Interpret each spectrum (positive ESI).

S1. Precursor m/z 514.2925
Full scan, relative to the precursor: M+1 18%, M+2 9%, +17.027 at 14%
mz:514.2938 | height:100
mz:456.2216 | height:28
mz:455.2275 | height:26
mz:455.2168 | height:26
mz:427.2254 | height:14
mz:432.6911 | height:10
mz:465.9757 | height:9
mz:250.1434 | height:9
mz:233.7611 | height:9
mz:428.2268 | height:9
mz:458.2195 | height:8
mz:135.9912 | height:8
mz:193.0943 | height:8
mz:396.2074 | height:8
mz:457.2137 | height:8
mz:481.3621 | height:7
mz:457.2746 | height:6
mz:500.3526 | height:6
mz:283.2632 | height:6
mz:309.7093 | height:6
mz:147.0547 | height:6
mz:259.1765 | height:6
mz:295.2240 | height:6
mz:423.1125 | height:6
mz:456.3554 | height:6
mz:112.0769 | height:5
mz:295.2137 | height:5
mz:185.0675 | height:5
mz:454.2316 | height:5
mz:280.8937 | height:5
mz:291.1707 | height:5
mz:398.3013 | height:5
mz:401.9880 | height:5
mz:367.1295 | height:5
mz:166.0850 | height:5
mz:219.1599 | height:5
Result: Precursor loses C3H9N to 455.2168. Low-mass fragments fit 112.0769 C6H10NO+. Elutes at 1370 s. CE 15.

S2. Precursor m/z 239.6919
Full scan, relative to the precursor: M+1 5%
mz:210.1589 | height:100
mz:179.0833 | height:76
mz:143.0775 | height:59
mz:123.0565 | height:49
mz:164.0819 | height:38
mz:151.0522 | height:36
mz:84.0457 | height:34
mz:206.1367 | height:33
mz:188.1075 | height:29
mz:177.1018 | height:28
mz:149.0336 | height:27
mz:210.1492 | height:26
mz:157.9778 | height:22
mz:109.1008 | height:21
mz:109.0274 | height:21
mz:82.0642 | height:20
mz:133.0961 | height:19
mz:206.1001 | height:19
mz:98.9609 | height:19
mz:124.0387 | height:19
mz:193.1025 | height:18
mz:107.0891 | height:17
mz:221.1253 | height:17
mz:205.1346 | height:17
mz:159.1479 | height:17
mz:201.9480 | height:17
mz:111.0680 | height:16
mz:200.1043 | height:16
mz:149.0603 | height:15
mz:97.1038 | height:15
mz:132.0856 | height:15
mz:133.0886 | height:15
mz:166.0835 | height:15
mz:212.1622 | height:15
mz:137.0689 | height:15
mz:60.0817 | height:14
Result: Unassigned. Elutes at 1363 s. CE 15.

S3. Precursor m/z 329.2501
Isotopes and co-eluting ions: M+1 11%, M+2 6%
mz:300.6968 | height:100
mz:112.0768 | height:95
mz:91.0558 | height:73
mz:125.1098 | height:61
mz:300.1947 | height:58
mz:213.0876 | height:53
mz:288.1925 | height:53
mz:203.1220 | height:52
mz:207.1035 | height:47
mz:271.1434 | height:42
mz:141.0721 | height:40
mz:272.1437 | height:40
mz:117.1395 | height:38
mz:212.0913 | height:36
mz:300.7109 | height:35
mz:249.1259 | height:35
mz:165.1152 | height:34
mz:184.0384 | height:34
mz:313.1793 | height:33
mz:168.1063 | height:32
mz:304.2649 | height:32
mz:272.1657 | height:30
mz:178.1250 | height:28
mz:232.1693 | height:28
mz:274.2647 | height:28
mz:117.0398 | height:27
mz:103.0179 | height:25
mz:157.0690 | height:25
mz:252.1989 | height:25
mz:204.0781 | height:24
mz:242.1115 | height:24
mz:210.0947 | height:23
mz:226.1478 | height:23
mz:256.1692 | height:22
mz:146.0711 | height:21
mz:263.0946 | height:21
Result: Low-mass fragments fit 117.1395 C6H17N2+, 112.0768 C6H10NO+. Elutes at 1358 s. CE 15.

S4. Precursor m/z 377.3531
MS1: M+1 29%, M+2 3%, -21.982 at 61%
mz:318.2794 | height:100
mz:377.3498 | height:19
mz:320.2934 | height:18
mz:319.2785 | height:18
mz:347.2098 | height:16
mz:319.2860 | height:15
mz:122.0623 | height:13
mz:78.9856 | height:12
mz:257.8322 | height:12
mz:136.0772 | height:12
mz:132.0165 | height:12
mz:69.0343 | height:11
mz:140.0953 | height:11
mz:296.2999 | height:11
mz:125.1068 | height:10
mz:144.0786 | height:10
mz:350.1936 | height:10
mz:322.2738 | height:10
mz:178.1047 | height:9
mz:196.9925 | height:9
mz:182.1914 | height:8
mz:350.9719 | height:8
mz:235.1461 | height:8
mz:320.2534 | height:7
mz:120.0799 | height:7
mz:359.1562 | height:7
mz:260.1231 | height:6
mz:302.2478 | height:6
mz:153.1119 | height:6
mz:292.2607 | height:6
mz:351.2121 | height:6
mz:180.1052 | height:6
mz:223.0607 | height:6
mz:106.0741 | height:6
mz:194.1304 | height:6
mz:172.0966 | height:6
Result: Precursor loses C3H9N to 318.2794. Elutes at 1366 s. CE 15.

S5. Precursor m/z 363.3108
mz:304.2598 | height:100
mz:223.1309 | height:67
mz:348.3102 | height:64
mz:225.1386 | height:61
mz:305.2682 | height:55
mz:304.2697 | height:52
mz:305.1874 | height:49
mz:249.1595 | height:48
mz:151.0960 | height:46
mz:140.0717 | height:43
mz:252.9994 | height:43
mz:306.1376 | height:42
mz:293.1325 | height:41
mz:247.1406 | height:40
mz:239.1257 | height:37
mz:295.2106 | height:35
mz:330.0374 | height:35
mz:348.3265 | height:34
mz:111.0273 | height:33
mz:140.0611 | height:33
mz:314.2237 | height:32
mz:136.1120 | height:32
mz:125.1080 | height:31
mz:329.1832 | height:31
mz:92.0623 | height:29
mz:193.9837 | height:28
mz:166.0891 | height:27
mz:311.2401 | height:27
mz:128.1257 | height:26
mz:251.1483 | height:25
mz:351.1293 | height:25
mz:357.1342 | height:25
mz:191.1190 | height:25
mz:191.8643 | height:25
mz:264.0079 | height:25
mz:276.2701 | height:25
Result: Low-mass fragments fit 140.0717 C7H10NO2+, 125.1080 C7H13N2+. The spectrum may be mixed. Elutes at 1359 s. CE 15.

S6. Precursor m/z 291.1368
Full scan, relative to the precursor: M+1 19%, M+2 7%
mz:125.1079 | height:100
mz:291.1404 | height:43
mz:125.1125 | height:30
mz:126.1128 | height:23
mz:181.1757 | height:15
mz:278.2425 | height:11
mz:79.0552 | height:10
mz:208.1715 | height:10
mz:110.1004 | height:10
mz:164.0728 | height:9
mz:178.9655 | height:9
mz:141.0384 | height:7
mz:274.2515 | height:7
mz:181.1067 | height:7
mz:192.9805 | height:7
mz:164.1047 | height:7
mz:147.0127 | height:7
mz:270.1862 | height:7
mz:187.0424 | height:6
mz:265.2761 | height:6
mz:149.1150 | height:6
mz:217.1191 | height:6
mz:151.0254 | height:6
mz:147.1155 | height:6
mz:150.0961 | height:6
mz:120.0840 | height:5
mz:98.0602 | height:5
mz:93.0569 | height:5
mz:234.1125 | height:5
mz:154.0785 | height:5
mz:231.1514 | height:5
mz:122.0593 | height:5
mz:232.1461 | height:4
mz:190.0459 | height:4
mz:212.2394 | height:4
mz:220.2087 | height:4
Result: Low-mass fragments fit 149.1150 C7H17O3+, 125.1079 C7H13N2+, 79.0552 C6H7+. Elutes at 1367 s. CE 15.

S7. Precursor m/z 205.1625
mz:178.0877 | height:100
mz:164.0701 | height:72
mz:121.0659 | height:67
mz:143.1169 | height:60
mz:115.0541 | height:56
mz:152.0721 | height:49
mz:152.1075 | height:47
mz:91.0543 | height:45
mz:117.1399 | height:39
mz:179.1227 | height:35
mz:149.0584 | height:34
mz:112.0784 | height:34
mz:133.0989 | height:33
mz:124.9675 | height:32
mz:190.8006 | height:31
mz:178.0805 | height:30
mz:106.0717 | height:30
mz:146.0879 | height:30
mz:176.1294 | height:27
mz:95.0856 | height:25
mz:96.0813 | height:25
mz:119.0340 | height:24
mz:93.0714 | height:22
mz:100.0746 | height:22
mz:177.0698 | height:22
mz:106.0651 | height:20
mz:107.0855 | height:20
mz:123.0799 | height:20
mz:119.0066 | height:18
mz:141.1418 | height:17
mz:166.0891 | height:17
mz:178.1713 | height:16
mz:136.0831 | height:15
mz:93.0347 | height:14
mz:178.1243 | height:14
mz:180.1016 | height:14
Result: Precursor loses C3H9N to 146.0879. Low-mass fragments fit 93.0714 C7H9+. Elutes at 1362 s. CE 15.

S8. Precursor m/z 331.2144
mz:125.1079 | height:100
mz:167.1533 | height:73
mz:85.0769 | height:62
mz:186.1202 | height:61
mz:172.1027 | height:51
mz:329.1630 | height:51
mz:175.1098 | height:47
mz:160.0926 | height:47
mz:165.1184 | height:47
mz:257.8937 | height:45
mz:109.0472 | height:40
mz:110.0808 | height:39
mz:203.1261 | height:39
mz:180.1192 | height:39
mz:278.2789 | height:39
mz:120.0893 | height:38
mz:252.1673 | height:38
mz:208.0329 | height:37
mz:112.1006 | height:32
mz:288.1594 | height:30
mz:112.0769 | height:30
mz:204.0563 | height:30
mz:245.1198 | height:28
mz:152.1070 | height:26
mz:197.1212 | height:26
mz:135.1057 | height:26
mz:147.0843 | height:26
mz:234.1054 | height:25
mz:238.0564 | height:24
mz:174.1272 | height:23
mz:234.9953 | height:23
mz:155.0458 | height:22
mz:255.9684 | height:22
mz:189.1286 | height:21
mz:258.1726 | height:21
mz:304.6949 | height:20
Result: Low-mass fragments fit 125.1079 C7H13N2+, 112.0769 C6H10NO+, 109.0472 C3H9O4+, 85.0769 C4H9N2+. The spectrum may be mixed. Elutes at 1359 s. CE 15.

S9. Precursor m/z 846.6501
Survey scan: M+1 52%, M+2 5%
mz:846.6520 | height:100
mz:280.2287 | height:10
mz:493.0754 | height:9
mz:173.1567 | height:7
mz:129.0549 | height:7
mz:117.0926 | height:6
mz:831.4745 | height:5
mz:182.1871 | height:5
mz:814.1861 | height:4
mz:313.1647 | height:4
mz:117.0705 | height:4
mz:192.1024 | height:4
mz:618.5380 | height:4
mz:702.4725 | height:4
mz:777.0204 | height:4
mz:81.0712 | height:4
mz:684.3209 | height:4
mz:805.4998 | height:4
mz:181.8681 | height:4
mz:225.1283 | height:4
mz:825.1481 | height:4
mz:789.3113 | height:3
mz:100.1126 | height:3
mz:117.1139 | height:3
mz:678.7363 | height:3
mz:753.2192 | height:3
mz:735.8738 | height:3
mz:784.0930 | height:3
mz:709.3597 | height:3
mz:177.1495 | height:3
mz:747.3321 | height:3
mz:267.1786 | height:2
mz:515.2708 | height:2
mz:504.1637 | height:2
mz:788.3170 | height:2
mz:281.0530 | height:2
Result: Low-mass fragments fit 117.1139 C4H13N4+, 100.1126 C6H14N+, 81.0712 C6H9+. Elutes at 1365 s. CE 15.

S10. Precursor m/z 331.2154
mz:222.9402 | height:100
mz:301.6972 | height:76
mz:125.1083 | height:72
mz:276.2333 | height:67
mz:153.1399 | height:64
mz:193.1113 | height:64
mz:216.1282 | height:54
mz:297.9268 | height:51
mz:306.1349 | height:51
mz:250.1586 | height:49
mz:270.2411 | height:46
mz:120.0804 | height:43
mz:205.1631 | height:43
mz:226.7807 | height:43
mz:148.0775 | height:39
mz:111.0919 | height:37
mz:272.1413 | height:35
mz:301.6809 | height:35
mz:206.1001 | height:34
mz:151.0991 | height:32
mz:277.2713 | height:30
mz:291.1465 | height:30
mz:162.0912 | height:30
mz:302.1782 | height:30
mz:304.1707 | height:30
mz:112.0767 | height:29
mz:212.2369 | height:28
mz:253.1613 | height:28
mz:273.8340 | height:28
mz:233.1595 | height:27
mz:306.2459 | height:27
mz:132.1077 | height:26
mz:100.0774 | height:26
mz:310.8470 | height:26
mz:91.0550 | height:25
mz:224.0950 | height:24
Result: Precursor loses C3H9N to 272.1413. Low-mass fragments fit 153.1399 C9H17N2+, 125.1083 C7H13N2+, 111.0919 C6H11N2+. The spectrum may be mixed. Elutes at 1370 s. CE 15.

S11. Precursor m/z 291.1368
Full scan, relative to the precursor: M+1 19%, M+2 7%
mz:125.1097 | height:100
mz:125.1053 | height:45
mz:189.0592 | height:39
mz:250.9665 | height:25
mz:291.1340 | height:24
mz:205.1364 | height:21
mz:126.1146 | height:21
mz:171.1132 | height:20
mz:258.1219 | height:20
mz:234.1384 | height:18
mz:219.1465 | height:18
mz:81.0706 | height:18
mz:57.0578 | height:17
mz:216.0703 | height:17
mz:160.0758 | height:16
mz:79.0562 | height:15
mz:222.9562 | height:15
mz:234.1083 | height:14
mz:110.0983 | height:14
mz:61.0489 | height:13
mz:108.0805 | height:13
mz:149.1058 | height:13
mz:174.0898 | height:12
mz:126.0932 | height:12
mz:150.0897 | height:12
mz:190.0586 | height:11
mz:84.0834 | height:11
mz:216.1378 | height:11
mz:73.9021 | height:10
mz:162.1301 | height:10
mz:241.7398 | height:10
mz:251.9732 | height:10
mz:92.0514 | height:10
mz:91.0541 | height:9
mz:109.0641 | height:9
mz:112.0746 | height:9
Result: Precursor loses C3H2O3 to 205.1364. Low-mass fragments fit 81.0706 C6H9+. Elutes at 1367 s. CE 15.

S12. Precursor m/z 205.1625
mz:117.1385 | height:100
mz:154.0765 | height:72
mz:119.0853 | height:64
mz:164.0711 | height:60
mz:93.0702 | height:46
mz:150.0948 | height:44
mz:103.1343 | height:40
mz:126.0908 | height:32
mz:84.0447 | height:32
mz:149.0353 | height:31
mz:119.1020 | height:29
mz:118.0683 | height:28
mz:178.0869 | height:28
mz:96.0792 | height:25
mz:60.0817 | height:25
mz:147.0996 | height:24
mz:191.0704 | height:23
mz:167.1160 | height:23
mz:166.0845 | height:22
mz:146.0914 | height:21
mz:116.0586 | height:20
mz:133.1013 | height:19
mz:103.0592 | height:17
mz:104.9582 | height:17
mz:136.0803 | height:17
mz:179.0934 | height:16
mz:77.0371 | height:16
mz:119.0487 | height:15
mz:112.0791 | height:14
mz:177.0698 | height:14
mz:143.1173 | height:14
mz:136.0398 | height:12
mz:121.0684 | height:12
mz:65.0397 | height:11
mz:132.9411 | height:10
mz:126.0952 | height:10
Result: Unknown. Elutes at 1363 s. CE 15.

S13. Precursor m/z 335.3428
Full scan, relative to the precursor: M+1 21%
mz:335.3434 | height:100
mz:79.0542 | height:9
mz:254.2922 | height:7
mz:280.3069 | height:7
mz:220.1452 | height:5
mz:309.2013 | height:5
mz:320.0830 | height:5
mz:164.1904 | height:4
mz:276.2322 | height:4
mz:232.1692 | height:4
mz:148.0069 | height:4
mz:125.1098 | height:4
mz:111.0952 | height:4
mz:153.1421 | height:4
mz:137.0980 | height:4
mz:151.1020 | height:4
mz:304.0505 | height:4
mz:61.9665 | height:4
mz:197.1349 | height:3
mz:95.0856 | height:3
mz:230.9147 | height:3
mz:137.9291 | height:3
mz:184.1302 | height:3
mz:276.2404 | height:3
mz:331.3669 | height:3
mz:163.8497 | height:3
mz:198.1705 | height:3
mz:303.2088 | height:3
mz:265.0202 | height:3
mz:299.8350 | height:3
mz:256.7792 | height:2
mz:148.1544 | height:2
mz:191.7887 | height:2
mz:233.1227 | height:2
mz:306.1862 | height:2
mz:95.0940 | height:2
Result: No annotation. Elutes at 1368 s. CE 15.

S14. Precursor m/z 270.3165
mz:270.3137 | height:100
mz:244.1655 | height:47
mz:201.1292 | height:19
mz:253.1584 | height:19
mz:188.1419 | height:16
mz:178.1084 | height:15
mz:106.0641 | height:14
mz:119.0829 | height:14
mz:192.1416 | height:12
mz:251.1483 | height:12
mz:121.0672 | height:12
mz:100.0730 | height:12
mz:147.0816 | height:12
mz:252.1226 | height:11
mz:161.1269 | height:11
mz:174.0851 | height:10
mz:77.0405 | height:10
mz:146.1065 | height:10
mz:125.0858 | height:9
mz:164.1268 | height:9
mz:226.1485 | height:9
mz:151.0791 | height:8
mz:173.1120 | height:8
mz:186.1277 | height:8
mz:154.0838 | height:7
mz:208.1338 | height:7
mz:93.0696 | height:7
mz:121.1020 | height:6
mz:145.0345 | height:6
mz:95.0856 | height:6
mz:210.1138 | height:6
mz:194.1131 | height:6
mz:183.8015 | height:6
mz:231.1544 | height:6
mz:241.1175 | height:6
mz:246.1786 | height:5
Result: Not annotated. The spectrum may be mixed. Elutes at 1367 s. CE 15.

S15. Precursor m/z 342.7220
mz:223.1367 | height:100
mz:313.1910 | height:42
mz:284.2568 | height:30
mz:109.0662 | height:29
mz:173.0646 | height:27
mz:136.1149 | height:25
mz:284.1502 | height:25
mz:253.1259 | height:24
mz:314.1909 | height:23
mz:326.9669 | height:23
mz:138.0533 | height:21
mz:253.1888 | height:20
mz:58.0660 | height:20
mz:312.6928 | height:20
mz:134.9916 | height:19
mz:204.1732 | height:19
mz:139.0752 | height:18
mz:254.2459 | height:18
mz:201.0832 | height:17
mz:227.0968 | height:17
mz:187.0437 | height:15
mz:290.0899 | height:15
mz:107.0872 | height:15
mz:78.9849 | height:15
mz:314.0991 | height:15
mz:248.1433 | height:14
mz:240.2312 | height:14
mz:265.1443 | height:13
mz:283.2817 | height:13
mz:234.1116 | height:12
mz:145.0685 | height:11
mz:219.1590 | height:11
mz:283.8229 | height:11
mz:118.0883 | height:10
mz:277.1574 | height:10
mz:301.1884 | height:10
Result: Low-mass fragments fit 109.0662 C7H9O+, 58.0660 C3H8N+. The spectrum may be mixed. Elutes at 1362 s. CE 15.

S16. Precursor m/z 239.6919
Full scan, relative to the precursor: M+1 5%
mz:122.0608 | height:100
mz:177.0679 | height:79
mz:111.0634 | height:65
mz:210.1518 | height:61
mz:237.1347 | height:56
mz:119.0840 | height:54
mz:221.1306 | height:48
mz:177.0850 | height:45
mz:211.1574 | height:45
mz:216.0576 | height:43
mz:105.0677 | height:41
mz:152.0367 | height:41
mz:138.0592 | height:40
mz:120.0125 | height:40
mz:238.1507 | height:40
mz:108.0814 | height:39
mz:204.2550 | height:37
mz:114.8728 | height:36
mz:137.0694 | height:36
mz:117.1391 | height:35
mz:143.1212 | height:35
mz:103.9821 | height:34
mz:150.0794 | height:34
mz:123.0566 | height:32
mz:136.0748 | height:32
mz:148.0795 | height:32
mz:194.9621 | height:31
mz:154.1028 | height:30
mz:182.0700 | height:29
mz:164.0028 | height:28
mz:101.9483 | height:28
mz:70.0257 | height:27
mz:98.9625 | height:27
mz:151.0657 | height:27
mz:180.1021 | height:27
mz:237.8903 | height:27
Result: Unassigned. Elutes at 1362 s. CE 15.

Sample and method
Mass spectrometer: Waters SYNAPT G2-S
